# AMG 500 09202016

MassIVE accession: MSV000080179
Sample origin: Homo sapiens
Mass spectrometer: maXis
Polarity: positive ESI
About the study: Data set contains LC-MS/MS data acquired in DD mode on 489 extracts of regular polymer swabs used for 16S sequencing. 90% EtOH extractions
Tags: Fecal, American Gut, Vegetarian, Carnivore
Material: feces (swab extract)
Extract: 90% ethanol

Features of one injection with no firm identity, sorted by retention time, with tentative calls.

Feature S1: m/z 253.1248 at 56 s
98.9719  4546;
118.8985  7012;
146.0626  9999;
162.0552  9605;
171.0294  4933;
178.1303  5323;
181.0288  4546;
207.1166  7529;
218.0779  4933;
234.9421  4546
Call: No annotation.

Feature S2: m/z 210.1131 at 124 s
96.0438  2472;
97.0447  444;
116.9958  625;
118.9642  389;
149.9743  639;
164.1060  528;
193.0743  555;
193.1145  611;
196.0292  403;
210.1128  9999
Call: Tentative formulas, best first: C11H16NO3+ (31% of fragment height). Neutral losses: CH2O2 to 164.1060. Fragments with one fitting formula: 164.1060 C10H14NO+, 96.0438 C5H6NO+.

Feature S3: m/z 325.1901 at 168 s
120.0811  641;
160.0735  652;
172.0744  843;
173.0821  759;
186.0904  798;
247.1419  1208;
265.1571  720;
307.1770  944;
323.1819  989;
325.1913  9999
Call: Neutral losses: H2O to 307.1770, C6H6 to 247.1419.

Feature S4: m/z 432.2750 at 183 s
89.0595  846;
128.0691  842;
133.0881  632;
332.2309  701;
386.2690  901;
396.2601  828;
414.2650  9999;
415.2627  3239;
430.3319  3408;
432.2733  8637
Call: Fragments with one fitting formula: 89.0595 C4H9O2+.

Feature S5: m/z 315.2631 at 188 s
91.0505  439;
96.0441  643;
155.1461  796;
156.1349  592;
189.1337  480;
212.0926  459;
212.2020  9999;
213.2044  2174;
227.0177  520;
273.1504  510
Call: Best ion formula, uncertain: C17H35N2O3+. A better scan would help confirm this.

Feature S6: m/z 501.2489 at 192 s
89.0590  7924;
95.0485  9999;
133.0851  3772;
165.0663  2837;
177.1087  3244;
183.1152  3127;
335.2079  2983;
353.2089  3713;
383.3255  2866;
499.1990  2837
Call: Best ion formula, uncertain: C28H37O8+. A better scan would help confirm this.
Peak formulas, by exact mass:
- m/z 95.0485 C6H7O+
- m/z 183.1152 C14H15+
- m/z 353.2089 C23H29O3+

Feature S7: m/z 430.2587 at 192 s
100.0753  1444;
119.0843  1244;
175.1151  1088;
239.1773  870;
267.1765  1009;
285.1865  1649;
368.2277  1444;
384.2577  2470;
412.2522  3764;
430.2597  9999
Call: Fragments with one fitting formula: 119.0843 C9H11+, 100.0753 C5H10NO+.

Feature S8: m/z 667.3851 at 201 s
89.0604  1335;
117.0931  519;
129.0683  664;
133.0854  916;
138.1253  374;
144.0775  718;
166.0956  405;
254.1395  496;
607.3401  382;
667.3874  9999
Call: Fragments with one fitting formula: 133.0854 C6H13O3+. Possible markers: 133.0854 (polyethylene glycol unit).

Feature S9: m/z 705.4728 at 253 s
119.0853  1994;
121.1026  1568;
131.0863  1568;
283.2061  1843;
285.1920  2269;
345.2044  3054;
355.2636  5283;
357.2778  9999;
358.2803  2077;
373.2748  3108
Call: Fragments with one fitting formula: 119.0853 C9H11+.

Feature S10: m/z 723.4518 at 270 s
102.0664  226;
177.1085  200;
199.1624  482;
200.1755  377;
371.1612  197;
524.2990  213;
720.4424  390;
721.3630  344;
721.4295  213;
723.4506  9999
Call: Best ion formula, uncertain: C34H68NaO14+. This ion alone may not settle the call.

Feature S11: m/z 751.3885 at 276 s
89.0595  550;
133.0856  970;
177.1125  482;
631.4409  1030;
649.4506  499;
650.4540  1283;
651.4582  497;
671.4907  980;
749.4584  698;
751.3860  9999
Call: Fragments with one fitting formula: 133.0856 C6H13O3+, 89.0595 C4H9O2+. Possible markers: 133.0856 (polyethylene glycol unit), 89.0595 (polyethylene glycol unit).

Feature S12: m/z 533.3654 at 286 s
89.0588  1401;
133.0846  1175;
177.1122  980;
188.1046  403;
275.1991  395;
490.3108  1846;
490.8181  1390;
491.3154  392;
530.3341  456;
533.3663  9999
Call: Fragments with one fitting formula: 89.0588 C4H9O2+. Possible markers: 89.0588 (polyethylene glycol unit).

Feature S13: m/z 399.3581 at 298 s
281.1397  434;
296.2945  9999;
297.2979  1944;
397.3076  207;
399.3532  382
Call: Composition C23H47N2O3+; not identified further.

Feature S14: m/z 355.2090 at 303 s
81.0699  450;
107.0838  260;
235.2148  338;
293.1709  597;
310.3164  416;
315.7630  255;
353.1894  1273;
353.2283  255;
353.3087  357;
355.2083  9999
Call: Fragments with one fitting formula: 81.0699 C6H9+.

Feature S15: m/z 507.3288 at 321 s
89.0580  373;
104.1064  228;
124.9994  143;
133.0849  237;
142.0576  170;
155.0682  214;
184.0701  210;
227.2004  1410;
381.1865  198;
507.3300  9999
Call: Fragments with one fitting formula: 133.0849 C6H13O3+, 104.1064 C5H14NO+. Possible markers: 133.0849 (polyethylene glycol unit), 104.1064 (choline).
